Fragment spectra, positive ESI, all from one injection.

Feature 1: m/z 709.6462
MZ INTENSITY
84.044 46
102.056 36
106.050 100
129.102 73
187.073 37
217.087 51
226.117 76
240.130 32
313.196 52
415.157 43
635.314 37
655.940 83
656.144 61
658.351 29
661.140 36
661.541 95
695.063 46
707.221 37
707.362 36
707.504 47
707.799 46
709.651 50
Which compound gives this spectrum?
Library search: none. Formula: undetermined. Low-mass fragments fit 102.056 C4H8NO2+. RT 2.4 min.

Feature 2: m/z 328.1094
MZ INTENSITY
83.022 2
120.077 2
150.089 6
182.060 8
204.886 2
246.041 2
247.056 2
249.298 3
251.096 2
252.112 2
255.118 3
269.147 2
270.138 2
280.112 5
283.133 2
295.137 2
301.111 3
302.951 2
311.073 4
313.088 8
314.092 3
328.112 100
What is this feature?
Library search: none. Ranked ion formulas (unconfirmed): C17H15FN3O3+ 0.24. Low-mass fragments fit 83.022 C3H3N2O+. RT 2.9 min.

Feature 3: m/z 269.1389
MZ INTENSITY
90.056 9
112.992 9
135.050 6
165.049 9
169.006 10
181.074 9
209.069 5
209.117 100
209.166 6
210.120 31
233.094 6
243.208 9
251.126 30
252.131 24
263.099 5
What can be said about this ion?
Best ion formula, uncertain: C14H21O5+. This ion alone may not settle the call. RT 3.9 min.
Fragment ions: 251.126 C14H19O4+ loss of H2O; 209.117 C12H17O3+ loss of C2H4O2

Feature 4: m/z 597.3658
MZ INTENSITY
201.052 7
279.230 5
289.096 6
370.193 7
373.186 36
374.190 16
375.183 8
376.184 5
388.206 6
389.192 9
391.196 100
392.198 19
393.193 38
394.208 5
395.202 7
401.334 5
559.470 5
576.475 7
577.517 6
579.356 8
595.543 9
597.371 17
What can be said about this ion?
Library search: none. Ranked ion formulas (unconfirmed): C33H49N4O6+ 0.10. RT 5.5 min.

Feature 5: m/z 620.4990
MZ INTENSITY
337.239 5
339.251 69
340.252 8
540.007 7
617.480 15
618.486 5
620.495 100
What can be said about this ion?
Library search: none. Ranked ion formulas (unconfirmed): C34H71NO6P+ 0.21. RT 6.0 min.

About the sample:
Organism: Homo sapiens
Mass spectrometer: maXis
Preparation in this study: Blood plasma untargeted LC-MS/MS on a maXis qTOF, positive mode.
Sample: time: 240 min after dosing; clinical group: after antibiotics; method: LC-MS/MS positive mode maXis; treatment: probe drugs (omeprazole, dextromethorphan, caffeine, midazolam); material: blood plasma
Title: INN - Drug Metabolism Blood
